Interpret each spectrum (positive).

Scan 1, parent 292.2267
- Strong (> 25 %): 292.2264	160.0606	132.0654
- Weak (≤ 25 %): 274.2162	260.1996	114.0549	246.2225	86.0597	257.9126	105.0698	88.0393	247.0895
Best ion formula, uncertain: C18H30NO2+. Retention 4.5 min.

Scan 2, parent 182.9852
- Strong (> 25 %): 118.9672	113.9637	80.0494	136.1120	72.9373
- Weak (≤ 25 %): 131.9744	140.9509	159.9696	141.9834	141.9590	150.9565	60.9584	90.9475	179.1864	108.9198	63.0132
Likely inorganic or metal-containing ion. Confidence 0.80. Retention 4.6 min.

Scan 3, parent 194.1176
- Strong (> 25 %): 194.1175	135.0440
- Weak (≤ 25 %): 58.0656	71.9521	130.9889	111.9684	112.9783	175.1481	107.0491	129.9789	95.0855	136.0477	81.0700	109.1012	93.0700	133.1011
Likely formula C11H16NO2 ([M]+, ion C11H16NO2+). Confidence 0.80. Retention 4.7 min.
Structure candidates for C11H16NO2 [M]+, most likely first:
(4-carboxyphenyl)methyl-trimethylazanium, C[N+](C)(C)Cc1ccc(C(=O)O)cc1 (0.48)
(3-carboxyphenyl)methyl-trimethylazanium, C[N+](C)(C)Cc1cccc(C(=O)O)c1 (0.03)
not listed (0.49)
Assigned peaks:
194.1175: precursor
135.0440: C8H7O2+ (C3H9N lost)
107.0491: C7H7O+ (C4H9NO lost)
95.0855: C7H11+ (C4H5NO2 lost)
81.0700: C6H9+
58.0656: C3H8N+

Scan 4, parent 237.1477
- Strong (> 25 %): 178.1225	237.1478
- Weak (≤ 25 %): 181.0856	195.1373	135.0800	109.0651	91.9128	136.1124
Best ion formula, uncertain: C14H21O3+. A better scan would help confirm this. Some main peaks are unassigned, so the spectrum may be mixed. Retention 4.7 min.

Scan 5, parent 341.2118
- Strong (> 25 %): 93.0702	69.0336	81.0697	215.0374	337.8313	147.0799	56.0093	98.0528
Best ion formula, uncertain: C22H29O3+. Confidence 0.62. Retention 4.5 min.
Structure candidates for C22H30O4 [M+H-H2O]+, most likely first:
delta(9)-Tetrahydrocannabinolic acid, CCCCCc1cc2c(c(O)c1C(=O)O)C1C=C(C)CCC1C(C)(C)O2 (0.13)
not listed (0.87)
Assigned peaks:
147.0799: C10H11O+
93.0702: C7H9+
81.0697: C6H9+
69.0336: C4H5O+

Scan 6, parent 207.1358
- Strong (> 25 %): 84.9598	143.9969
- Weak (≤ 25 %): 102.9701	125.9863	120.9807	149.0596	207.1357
Composition C11H20NaO2+; not identified further. This ion alone may not settle the call. Some main peaks are unassigned, so the spectrum may be mixed. Retention 4.4 min.

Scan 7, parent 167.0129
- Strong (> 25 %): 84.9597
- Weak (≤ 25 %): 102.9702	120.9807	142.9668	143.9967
Likely inorganic or metal-containing ion. Confidence 0.80. Retention 4.6 min.

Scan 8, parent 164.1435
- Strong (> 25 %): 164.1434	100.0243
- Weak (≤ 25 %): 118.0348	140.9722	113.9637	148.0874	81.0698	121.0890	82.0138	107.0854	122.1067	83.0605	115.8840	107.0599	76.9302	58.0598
Best ion formula, uncertain: C11H18N+. This ion alone may not settle the call. Retention 4.5 min.

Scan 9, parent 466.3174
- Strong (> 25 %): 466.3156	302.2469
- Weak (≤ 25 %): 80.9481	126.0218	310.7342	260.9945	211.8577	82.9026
[M+H]+ of C26H43NO6; a weak lead is glycocholic acid, CC(CCC(=O)NCC(=O)O)C1CCC2C3C(O)CC4CC(O)CCC4(C)C3CC(O)C12C or something close to it. A better scan would help confirm this. Confidence 0.52. Retention 4.6 min.
Structure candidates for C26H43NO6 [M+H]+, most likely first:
glycocholic acid, CC(CCC(=O)NCC(=O)O)C1CCC2C3C(O)CC4CC(O)CCC4(C)C3CC(O)C12C (0.07)
CC(CCC(=O)NCC(=O)O)C1CCC2C3CC(O)C4C(O)CCCC4(C)C3CC(O)C12C (0.06)
CC(CCC=O)C1CCC2C3C(O)CC4CC(O)(NCC(=O)O)CCC4(C)C3CC(O)C12C (0.06)
CC(CCC(=O)NCC(=O)O)C1CCC2C3(O)CCC4CC(O)CCC4(C)C3CC(O)C12C (0.05)
CC(CCC(=O)O)C1CCC2C3C(O)CC4CC(OC(=O)CN)CCC4(C)C3CC(O)C12C (0.05)
not listed (0.71)
Assigned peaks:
466.3156: precursor
302.2469: C20H32NO+

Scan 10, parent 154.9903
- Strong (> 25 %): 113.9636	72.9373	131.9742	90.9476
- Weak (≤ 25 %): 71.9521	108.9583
Likely inorganic or metal-containing ion. Confidence 0.80. Retention 4.5 min.

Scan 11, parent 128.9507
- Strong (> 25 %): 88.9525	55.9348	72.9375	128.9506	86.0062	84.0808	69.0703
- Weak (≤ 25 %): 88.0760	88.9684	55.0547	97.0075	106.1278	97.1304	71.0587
Likely inorganic or metal-containing ion. A better scan would help confirm this. Confidence 0.78. Retention 4.5 min.

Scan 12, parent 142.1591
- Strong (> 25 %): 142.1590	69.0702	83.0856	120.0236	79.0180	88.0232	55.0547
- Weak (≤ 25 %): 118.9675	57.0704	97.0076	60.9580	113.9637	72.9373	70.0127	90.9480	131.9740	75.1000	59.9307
Composition C9H20N+; not identified further. Retention 4.4 min.

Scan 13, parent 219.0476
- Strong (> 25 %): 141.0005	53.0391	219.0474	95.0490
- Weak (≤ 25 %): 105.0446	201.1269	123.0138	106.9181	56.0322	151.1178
Likely Diphenylsulfone, O=S(=O)(c1ccccc1)c1ccccc1 (C12H10O2S, [M+H]+). Confidence 0.89. Retention 4.7 min.
Structure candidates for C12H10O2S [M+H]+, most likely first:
Diphenylsulfone, O=S(=O)(c1ccccc1)c1ccccc1 (0.89)
not listed (0.11)
Assigned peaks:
219.0474: precursor
141.0005: C6H5O2S+ (C6H6 lost)
95.0490: C6H7O+
53.0391: C4H5+

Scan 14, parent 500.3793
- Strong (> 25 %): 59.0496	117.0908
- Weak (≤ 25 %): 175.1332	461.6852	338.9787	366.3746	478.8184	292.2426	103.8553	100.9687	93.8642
[M+NH4]+ of C24H50O9; best candidate, uncertain: PPG (8), CC(O)COC(C)COC(C)COC(C)COC(C)COC(C)COC(C)COC(C)CO. A better scan would help confirm this. Confidence 0.51. Retention 4.6 min.
Structure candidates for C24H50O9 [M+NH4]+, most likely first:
PPG (8), CC(O)COC(C)COC(C)COC(C)COC(C)COC(C)COC(C)COC(C)CO (0.51)
not listed (0.49)
Assigned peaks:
175.1332: C9H19O3+
117.0908: C6H13O2+
59.0496: C3H7O+

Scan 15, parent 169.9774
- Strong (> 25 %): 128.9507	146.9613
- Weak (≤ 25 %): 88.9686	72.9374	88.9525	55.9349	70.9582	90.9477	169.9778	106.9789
Likely inorganic or metal-containing ion. Confidence 0.80. Retention 4.7 min.

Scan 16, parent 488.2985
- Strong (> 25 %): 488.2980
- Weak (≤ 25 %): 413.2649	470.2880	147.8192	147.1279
[M+Na]+ of C26H43NO6; probably glycocholic acid, CC(CCC(=O)NCC(=O)O)C1CCC2C3C(O)CC4CC(O)CCC4(C)C3CC(O)C12C or a near isomer. Confidence 0.81. Retention 4.5 min.
Structure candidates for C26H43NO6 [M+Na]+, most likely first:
CC(CCC(=O)NCC(=O)O)C1CCC2C3CC(O)C4CC(O)CCC4(C)C3CC(O)C12C (0.24)
CC(CCC(=O)NCC(=O)O)C1CCC2C3(O)CCC4CC(O)CCC4(C)C3CC(O)C12C (0.08)
glycohyocholic acid, CC(CCC(=O)NCC(=O)O)C1CCC2C3C(O)C(O)C4CC(O)CCC4(C)C3CCC12C (0.08)
glycocholic acid, CC(CCC(=O)NCC(=O)O)C1CCC2C3C(O)CC4CC(O)CCC4(C)C3CC(O)C12C (0.08)
not listed (0.52)
Assigned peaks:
488.2980: precursor
470.2880: C26H41NNaO5+ (H2O lost)
413.2649: C24H38NaO4+ (C2H5NO2 lost)

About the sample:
Species: Homo sapiens
MS platform: Q Exactive
Extract: methanol-water (4:1)
Clinical group: sleep deprivation
Time: Visit2
Method: C18 positive mode Q Exactive
Material: blood plasma
Sampling clock time: 5:20
Study: ONR Primary - Human-Plasma
